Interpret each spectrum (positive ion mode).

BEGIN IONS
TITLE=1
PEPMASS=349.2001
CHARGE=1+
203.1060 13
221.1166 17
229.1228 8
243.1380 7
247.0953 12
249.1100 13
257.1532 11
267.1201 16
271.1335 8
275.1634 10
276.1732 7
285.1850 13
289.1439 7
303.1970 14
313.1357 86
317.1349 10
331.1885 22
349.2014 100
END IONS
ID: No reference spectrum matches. No confident formula. Losses from the precursor: H2O to 331.1885. It comes off at 7.9 min.

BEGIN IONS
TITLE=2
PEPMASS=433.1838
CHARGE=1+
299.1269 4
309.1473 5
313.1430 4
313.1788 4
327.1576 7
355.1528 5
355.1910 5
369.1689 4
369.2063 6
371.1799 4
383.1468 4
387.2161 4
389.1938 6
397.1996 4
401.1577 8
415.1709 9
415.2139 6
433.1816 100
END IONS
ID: Likely formula C23H28O8 ([M+H]+, ion C23H29O8+). This scan alone may not settle the call. Confidence 0.72. It comes off at 7.0 min.
Annotated peaks: 299.1269 C18H19O4+; 309.1473 C20H21O3+; 313.1788 C20H25O3+; 327.1576 C20H23O4+; 355.1528 C21H23O5+ loss of C2H6O3; 369.1689 C22H25O5+ loss of CH2O2 + H2O; 383.1468 C22H23O6+ loss of CH6O2; 389.1938 C22H29O6+ loss of CO2; 401.1577 C22H25O7+ loss of CH4O; 433.1816 C23H29O8+ (precursor)

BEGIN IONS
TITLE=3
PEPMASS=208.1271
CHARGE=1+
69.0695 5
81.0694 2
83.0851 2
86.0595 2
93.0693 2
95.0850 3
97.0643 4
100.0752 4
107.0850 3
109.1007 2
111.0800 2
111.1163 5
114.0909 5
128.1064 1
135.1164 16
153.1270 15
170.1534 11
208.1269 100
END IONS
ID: Likely formula C10H20ClNO ([M+H]+, ion C10H21ClNO+). What was isolated is the M+2 isotope of that ion. Confidence 0.71. It comes off at 7.6 min.

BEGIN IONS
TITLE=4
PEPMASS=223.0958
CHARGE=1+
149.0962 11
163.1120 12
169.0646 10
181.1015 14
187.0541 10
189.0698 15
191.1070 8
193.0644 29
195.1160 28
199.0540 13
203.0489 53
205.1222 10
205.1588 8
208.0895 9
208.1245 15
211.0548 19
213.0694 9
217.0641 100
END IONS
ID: Ion formula C12H15O4+; adduct and structure open. This scan alone may not settle the call. It comes off at 7.9 min.

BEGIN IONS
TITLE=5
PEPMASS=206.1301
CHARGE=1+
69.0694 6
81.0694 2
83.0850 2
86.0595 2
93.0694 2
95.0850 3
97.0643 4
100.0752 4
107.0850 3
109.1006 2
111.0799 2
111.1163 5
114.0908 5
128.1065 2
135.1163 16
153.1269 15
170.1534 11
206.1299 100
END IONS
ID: Likely formula C10H20ClNO ([M+H]+, ion C10H21ClNO+). This scan alone may not settle the call. Confidence 0.74. It comes off at 7.6 min.
Annotated peaks: 69.0694 C5H9+; 81.0694 C6H9+; 83.0850 C6H11+; 86.0595 C4H8NO+; 93.0694 C7H9+; 95.0850 C7H11+; 97.0643 C6H9O+; 100.0752 C5H10NO+; 107.0850 C8H11+ loss of C2H10ClNO; 109.1006 C8H13+ loss of C2H8ClNO; 111.0799 C7H11O+ loss of C3H10ClN; 111.1163 C8H15+ loss of C2H6ClNO; 114.0908 C6H12NO+ loss of C4H9Cl; 128.1065 C7H14NO+ loss of C3H7Cl; 170.1534 C10H20NO+ loss of HCl; 206.1299 C10H21ClNO+ (precursor)
Chance of each structure for C10H20ClNO [M+H]+: 10-chlorodecanamide, NC(=O)CCCCCCCCCCl 0.24; none of these 0.76

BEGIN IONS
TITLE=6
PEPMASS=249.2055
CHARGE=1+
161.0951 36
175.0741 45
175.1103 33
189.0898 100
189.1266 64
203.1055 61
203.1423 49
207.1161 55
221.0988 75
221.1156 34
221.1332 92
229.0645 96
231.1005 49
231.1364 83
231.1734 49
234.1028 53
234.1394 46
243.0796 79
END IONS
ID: Ion formula probably C13H29O4+. This spectrum alone may not be enough to confirm it. It comes off at 7.2 min.

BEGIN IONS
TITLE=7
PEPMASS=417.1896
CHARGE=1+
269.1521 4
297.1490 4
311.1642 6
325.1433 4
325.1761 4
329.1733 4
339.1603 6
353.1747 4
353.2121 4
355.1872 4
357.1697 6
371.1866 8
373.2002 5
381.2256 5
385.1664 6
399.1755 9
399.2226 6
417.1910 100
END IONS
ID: Likely formula C23H28O7 ([M+H]+, ion C23H29O7+). It comes off at 7.1 min.

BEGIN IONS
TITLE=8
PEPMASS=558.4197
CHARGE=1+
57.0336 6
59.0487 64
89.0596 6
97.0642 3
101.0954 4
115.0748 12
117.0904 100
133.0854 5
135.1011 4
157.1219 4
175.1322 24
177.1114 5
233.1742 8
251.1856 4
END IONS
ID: [M+NH4]+ of C27H56O10, probably PPG (9), CC(O)COC(C)COC(C)COC(C)COC(C)COC(C)COC(C)COC(C)COC(C)CO. Likely class: Organooxygen compounds. Confidence 0.90. It comes off at 7.5 min.
Annotated peaks: 57.0336 C3H5O+; 59.0487 C3H7O+; 89.0596 C4H9O2+ (piece *COC(C)CO); 101.0954 C6H13O+; 115.0748 C6H11O2+; 117.0904 C6H13O2+; 133.0854 C6H13O3+; 135.1011 C6H15O3+; 175.1322 C9H19O3+; 177.1114 C8H17O4+; 233.1742 C12H25O4+
Chance of each structure for C27H56O10 [M+NH4]+: PPG (9), CC(O)COC(C)COC(C)COC(C)COC(C)COC(C)COC(C)COC(C)COC(C)CO 0.90; none of these 0.10

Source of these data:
Source given for the study: environmental samples
Acquired on: Q Exactive
Material: deep seawater dissolved organic matter
Setting: GOSHIP cruise, Pacific, deep water (>500 m)
Data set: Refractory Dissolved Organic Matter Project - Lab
Keywords: dissolved organic matter
Accession: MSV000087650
